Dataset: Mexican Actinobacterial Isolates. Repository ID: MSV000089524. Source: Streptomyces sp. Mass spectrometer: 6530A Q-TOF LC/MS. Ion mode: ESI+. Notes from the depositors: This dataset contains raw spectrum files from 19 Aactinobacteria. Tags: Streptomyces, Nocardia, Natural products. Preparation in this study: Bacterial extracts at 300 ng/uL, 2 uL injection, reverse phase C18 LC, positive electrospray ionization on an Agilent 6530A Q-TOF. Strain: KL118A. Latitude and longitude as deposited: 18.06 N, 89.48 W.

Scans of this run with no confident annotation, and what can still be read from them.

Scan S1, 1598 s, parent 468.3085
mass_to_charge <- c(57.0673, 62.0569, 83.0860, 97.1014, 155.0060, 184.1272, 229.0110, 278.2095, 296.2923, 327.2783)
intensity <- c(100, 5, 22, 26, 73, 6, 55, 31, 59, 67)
Composition C22H47NO7P+; not identified further. A better scan would help confirm this.

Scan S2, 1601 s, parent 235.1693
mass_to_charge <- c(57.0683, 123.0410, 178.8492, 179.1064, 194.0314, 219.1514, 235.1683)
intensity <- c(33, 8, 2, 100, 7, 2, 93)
assignment <- c("C4H9+", NA, NA, "C11H15O2+ (loss of C4H8)", NA, NA, "precursor")
[M+H]+ of C15H22O2, probably 3,5-Ditert-butyl-4-hydroxybenzaldehyde, CC(C)(C)c1cc(C=O)cc(C(C)(C)C)c1O. Confidence 0.88.
Candidates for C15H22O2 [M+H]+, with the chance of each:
  88% 3,5-Ditert-butyl-4-hydroxybenzaldehyde, CC(C)(C)c1cc(C=O)cc(C(C)(C)C)c1O
  6% 3,5-Di-tert-butylsalicylaldehyde, CC(C)(C)c1cc(C=O)c(O)c(C(C)(C)C)c1
  6% something else

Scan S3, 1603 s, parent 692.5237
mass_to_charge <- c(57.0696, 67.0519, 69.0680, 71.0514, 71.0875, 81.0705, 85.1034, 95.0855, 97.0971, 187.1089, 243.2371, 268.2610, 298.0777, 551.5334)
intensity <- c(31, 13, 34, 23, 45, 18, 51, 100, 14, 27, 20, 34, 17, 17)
assignment <- c("C4H9+", "C5H7+", "C5H9+", NA, NA, "C6H9+", NA, "C7H11+", NA, "C13H15O+", NA, "C17H34NO+", NA, NA)
Best ion formula, uncertain: C37H75NO8P+. Confidence 0.89.

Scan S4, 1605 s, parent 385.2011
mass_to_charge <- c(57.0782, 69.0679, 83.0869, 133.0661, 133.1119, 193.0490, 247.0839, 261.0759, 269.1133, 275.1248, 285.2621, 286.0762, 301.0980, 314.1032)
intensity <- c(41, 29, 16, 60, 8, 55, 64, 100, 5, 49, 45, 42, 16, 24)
Low-mass fragments fit 83.0869 C6H11+, 69.0679 C5H9+. No confident formula. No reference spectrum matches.

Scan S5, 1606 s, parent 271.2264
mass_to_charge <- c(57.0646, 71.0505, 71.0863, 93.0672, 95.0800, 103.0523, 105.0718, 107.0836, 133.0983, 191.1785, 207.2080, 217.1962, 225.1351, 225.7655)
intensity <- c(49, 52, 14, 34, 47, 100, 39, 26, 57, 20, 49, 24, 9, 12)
assignment <- c(NA, "C4H7O+", "C5H11+", NA, NA, "C8H7+", NA, "C8H11+", NA, "C14H23+ (loss of C2H8O3)", "C15H27+ (loss of CH2O2 + H2O)", "C16H25+ (loss of 3 H2O)", NA, NA)
Best ion formula, uncertain: C16H31O3+. A better scan would help confirm this. Confidence 0.77.
Candidates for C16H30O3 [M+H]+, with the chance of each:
  5% Malyngolide, CCCCCCCCCC1(CO)CCC(C)C(=O)O1
  3% 10-keto palmitic acid, CCCCCCC(=O)CCCCCCCCC(=O)O
  92% something else

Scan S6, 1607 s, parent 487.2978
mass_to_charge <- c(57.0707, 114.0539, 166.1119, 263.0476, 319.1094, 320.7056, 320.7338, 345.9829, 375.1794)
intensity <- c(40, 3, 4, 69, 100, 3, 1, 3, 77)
Composition C29H44O4P+; not identified further. A better scan would help confirm this.

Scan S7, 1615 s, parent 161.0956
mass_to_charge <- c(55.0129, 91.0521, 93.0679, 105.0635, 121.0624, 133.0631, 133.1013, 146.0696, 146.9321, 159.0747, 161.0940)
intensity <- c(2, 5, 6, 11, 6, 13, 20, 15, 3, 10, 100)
assignment <- c(NA, "C7H7+ (loss of C4H6O)", "C7H9+ (loss of C4H4O)", NA, "C8H9O+ (loss of C3H4)", "C9H9O+ (loss of C2H4)", "C10H13+ (loss of CO)", NA, NA, NA, "precursor")
Ion C11H13O+, likely [M+H]+ of C11H12O; structure open. Confidence 0.79.
Candidates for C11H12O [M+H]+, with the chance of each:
  34% 6,7-dimethyl-2H-chromene, Cc1cc2c(cc1C)OCC=C2
  9% 2-(4-methylhex-5-en-1-ynyl)furan, C=CC(C)CC#Cc1ccco1
  4% 2-[(1Z)-buta-1,3-dienyl]-4-methylphenol, C=CC=Cc1cc(C)ccc1O
  53% something else

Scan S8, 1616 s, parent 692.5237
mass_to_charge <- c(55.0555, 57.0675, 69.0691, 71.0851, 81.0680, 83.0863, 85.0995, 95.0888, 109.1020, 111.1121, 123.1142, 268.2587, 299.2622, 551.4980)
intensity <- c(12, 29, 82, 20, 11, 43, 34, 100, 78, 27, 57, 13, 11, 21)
assignment <- c("C4H7+", NA, "C5H9+", "C5H11+", "C6H9+", "C6H11+", "C6H13+", NA, "C8H13+", NA, "C9H15+", "C17H34NO+", NA, "C35H67O4+")
Composition C37H75NO8P+; not identified further. A better scan would help confirm this. Confidence 0.90.
